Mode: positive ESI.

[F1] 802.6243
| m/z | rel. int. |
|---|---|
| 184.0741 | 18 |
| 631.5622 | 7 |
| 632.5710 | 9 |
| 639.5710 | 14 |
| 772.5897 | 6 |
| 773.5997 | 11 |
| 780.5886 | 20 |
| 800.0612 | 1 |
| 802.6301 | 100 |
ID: Tentative composition C45H89NO8P+. RT = 7.4 min

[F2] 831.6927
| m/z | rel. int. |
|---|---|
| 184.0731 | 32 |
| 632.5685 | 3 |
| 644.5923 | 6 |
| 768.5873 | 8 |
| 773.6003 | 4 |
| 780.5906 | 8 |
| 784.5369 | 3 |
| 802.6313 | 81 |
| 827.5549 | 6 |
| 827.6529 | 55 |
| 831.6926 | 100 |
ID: Tentative composition C47H96N2O7P+. This scan alone may not settle the call. Some main peaks are unassigned, so the spectrum may be mixed. RT = 7.4 min

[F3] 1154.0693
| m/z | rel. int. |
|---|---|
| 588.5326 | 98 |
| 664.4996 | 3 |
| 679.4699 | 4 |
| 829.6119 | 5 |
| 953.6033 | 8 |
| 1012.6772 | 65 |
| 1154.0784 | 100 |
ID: Tentative composition C72H142N2NaO6+. Another ion of the same compound would help confirm this. Some main peaks are unassigned, so the spectrum may be mixed. RT = 7.4 min

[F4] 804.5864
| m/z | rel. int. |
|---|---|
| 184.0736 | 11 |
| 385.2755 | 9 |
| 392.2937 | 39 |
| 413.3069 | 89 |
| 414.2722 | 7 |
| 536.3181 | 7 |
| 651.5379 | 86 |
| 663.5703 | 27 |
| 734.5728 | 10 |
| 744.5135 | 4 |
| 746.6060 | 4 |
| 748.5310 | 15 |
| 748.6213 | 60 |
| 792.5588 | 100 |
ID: Composition C47H83NO7P+; not identified further. Class: Glycerophospholipids. (p = 0.96). RT = 7.5 min.
Annotated peaks: m/z 748.5310 C43H75NO7P+ (C4H8 lost) | m/z 651.5379 C43H71O4+ | m/z 413.3069 C27H41O3+ | m/z 385.2755 C25H37O3+ | m/z 184.0736 C5H15NO4P+

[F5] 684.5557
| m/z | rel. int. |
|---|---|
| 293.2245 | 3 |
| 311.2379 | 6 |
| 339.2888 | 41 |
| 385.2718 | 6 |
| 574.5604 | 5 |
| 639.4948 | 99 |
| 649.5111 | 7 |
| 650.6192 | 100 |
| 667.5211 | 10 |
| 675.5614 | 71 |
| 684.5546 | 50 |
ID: Composition C43H74NO5+; not identified further. This scan alone may not settle the call. RT = 7.5 min

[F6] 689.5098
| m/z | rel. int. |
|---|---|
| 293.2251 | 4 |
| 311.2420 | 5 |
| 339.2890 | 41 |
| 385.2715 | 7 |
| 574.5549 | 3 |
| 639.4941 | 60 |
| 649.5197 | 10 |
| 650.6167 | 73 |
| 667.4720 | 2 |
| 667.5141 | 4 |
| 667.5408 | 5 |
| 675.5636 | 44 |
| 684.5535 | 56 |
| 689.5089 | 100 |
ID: Reads as inorganic or metal-containing ion. (p = 0.80). RT = 7.5 min

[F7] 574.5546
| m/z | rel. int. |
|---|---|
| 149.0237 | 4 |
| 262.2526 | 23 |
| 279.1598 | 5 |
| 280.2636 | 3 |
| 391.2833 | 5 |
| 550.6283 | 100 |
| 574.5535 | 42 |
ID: Composition C38H72NO2+; not identified further. This scan alone may not settle the call. Some main peaks are unassigned, so the spectrum may be mixed. RT = 7.5 min

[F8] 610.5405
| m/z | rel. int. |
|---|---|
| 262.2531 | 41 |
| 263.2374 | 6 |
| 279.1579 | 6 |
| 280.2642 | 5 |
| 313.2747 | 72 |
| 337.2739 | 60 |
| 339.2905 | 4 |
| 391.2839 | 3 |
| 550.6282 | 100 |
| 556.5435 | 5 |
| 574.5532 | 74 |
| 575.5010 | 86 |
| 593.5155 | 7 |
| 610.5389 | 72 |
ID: Composition C37H72NO5+; not identified further. Class: Glycerolipids. (p = 0.98). RT = 7.6 min.
Annotated peaks: m/z 610.5389 C37H72NO5+ precursor | m/z 593.5155 C37H69O5+ (NH3 lost) | m/z 575.5010 C37H67O4+ (H2O + NH3 lost) | m/z 337.2739 C21H37O3+ | m/z 313.2747 C19H37O3+ | m/z 280.2642 C18H34NO+ | m/z 279.1579 C16H23O4+ | m/z 263.2374 C18H31O+ | m/z 262.2531 C18H32N+

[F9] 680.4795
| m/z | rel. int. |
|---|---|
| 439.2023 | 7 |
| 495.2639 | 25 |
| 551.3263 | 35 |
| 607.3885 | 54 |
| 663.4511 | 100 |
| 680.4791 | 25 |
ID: [M+NH4]+ of C42H63O4P; best candidate, uncertain: Tris(2,4-di-tert-butylphenyl)phosphate, CC(C)(C)c1ccc(OP(=O)(Oc2ccc(C(C)(C)C)cc2C(C)(C)C)Oc2ccc(C(C)(C)C)cc2C(C)(C)C)c(C(C)(C)C)c1. Class: Organic phosphoric acids and derivatives. (p = 0.62). RT = 7.6 min.
Annotated peaks: m/z 680.4791 C42H67NO4P+ precursor | m/z 663.4511 C42H64O4P+ (NH3 lost) | m/z 607.3885 C38H56O4P+ (C4H11N lost) | m/z 551.3263 C34H48O4P+ | m/z 495.2639 C30H40O4P+ | m/z 439.2023 C26H32O4P+
Candidates for C42H63O4P [M+NH4]+, with the chance of each: Tris(2,4-di-tert-butylphenyl)phosphate, CC(C)(C)c1ccc(OP(=O)(Oc2ccc(C(C)(C)C)cc2C(C)(C)C)Oc2ccc(C(C)(C)C)cc2C(C)(C)C)c(C(C)(C)C)c1 0.62 | tris(3,5-ditert-butylphenyl) phosphate, CC(C)(C)c1cc(OP(=O)(Oc2cc(C(C)(C)C)cc(C(C)(C)C)c2)Oc2cc(C(C)(C)C)cc(C(C)(C)C)c2)cc(C(C)(C)C)c1 0.04 | something else 0.34

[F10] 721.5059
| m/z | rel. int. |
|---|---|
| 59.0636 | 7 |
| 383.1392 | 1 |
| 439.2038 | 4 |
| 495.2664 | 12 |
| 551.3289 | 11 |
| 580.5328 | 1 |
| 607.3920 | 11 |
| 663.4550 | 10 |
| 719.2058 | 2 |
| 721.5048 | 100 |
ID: Tentative composition C44H70N2O4P+. Another ion of the same compound would help confirm this. (p = 0.86). RT = 7.6 min.
Annotated peaks: m/z 721.5048 C44H70N2O4P+ precursor | m/z 663.4550 C42H64O4P+ (C2H6N2 lost) | m/z 607.3920 C38H56O4P+ | m/z 551.3289 C34H48O4P+ | m/z 495.2664 C30H40O4P+ | m/z 439.2038 C26H32O4P+

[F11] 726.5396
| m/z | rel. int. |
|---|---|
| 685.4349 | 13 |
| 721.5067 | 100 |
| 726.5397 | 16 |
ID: Tentative composition C41H77NO7P+. This scan alone may not settle the call. Some main peaks are unassigned, so the spectrum may be mixed. RT = 7.6 min

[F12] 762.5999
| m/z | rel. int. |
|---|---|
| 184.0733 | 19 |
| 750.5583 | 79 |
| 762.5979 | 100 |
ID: Tentative composition C42H85NO8P+. RT = 7.6 min

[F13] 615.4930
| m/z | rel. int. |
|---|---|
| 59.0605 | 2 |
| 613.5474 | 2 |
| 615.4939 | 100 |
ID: Composition C37H68NaO5+; not identified further. Another ion of the same compound would help confirm this. RT = 7.6 min

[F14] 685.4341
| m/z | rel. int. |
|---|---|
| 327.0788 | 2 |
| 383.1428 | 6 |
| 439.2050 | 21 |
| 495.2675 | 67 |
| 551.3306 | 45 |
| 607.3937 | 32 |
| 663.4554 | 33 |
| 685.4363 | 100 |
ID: [M+Na]+ of C42H63O4P; best candidate, uncertain: Tris(2,4-di-tert-butylphenyl)phosphate, CC(C)(C)c1ccc(OP(=O)(Oc2ccc(C(C)(C)C)cc2C(C)(C)C)Oc2ccc(C(C)(C)C)cc2C(C)(C)C)c(C(C)(C)C)c1. Class: Organic phosphoric acids and derivatives. (p = 0.63). RT = 7.6 min.
Annotated peaks: m/z 685.4363 C42H63NaO4P+ precursor | m/z 439.2050 C26H32O4P+ | m/z 383.1428 C22H24O4P+
Candidates for C42H63O4P [M+Na]+, with the chance of each: Tris(2,4-di-tert-butylphenyl)phosphate, CC(C)(C)c1ccc(OP(=O)(Oc2ccc(C(C)(C)C)cc2C(C)(C)C)Oc2ccc(C(C)(C)C)cc2C(C)(C)C)c(C(C)(C)C)c1 0.63 | tris(3,5-ditert-butylphenyl) phosphate, CC(C)(C)c1cc(OP(=O)(Oc2cc(C(C)(C)C)cc(C(C)(C)C)c2)Oc2cc(C(C)(C)C)cc(C(C)(C)C)c2)cc(C(C)(C)C)c1 0.05 | something else 0.32

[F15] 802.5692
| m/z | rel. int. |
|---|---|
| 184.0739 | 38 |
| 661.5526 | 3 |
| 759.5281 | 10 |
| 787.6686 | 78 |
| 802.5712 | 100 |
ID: Composition C45H82NNaO7P+; not identified further. Another ion of the same compound would help confirm this. RT = 7.6 min

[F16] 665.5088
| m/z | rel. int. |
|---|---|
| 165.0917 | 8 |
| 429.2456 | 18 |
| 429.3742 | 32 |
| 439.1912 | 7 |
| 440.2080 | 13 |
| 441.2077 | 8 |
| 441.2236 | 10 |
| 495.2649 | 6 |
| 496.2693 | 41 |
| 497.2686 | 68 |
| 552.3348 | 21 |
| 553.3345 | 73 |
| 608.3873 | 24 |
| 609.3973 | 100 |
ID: Composition C41H70NaO5+; not identified further. Another ion of the same compound would help confirm this. RT = 7.6 min

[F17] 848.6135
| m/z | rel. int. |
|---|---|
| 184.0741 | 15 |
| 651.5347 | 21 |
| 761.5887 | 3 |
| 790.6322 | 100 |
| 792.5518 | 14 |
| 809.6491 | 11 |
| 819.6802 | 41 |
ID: Tentative composition C49H87NO8P+. RT = 7.6 min

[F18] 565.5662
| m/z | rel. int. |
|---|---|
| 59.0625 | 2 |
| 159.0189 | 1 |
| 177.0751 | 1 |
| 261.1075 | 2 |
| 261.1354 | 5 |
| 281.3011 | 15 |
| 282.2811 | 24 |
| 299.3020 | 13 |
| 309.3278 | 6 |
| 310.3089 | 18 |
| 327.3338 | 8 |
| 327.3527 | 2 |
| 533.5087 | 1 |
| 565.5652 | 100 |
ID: Tentative composition C36H73N2O2+. The call may need more than this one scan. RT = 7.7 min

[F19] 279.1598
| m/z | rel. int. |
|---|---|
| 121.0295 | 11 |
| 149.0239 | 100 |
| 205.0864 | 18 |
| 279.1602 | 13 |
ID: C16H23O4+; most likely C16H22O4 as [M+H]+. No structure assigned. Class: Benzene and substituted derivatives. (p = 0.87). RT = 7.7 min.
Annotated peaks: m/z 279.1602 C16H23O4+ precursor | m/z 205.0864 C12H13O3+ (C4H10O lost) | m/z 149.0239 C8H5O3+ | m/z 121.0295 C7H5O2+
Candidates for C16H22O4 [M+H]+, with the chance of each: Octyl hydrogen phthalate, CCCCCCCCOC(=O)c1ccccc1C(=O)O 0.44 | Dibutyl phthalate, CCCCOC(=O)c1ccccc1C(=O)OCCCC 0.16 | Diisobutyl phthalate, CC(C)COC(=O)c1ccccc1C(=O)OCC(C)C 0.04 | something else 0.36

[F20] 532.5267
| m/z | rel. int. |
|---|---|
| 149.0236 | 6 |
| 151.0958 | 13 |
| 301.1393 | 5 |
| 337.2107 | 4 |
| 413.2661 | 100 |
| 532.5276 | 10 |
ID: Tentative composition C32H70NO4+. This scan alone may not settle the call. Some main peaks are unassigned, so the spectrum may be mixed. RT = 7.7 min

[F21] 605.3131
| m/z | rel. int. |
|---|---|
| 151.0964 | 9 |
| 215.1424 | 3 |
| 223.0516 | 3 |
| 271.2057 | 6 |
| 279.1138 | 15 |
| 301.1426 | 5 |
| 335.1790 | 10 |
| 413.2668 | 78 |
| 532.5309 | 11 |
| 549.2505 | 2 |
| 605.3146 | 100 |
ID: Tentative composition C33H51O6P2+. The call may need more than this one scan. RT = 7.7 min

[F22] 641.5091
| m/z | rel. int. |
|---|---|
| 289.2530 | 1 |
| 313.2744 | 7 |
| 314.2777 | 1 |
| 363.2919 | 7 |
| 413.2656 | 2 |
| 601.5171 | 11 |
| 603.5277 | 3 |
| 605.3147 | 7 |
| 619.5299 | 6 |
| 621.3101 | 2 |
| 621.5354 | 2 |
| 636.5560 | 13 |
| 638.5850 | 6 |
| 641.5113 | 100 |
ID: Tentative composition C39H70NaO5+. RT = 7.7 min

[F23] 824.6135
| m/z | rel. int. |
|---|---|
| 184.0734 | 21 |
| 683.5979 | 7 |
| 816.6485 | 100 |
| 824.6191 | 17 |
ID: Tentative composition C47H87NO8P+. Some main peaks are unassigned, so the spectrum may be mixed. RT = 7.7 min

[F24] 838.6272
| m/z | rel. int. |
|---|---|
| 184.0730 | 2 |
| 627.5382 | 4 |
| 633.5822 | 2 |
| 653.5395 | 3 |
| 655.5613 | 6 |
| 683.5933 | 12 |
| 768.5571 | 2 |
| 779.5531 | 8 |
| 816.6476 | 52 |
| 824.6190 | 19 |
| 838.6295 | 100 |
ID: Tentative composition C46H90NNaO8P+. RT = 7.7 min

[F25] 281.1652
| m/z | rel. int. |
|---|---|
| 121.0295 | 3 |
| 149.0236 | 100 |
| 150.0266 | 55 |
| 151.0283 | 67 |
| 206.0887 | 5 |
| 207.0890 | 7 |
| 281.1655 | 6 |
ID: Composition C16H23O4+; not identified further. What was isolated is the M+2 isotope of that ion. RT = 7.8 min

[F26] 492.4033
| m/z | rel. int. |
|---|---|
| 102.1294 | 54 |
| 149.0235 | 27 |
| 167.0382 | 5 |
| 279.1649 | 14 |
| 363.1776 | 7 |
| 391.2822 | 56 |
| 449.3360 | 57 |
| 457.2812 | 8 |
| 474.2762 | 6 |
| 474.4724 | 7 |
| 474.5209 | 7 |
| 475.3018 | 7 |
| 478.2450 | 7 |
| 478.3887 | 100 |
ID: Composition C30H54NO4+; not identified further. This scan alone may not settle the call. RT = 7.8 min

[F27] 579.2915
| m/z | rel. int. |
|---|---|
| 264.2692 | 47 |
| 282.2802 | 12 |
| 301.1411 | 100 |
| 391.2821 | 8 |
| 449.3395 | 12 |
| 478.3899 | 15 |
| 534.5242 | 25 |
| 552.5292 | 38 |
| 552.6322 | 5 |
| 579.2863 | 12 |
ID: Tentative composition C32H44NaO8+. Some main peaks are unassigned, so the spectrum may be mixed. RT = 7.8 min

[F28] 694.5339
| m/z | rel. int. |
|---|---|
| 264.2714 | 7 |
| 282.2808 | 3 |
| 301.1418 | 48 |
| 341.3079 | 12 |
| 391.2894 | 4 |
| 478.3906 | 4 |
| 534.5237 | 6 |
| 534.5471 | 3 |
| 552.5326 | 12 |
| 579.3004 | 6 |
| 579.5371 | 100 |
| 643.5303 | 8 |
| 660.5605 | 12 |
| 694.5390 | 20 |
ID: Tentative composition C37H77NO8P+. RT = 7.8 min

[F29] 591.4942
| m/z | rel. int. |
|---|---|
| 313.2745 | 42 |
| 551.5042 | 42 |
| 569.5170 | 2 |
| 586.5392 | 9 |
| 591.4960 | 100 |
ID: Tentative composition C35H68NaO5+. RT = 7.8 min.
Annotated peaks: m/z 591.4960 C35H68NaO5+ precursor | m/z 313.2745 C19H37O3+

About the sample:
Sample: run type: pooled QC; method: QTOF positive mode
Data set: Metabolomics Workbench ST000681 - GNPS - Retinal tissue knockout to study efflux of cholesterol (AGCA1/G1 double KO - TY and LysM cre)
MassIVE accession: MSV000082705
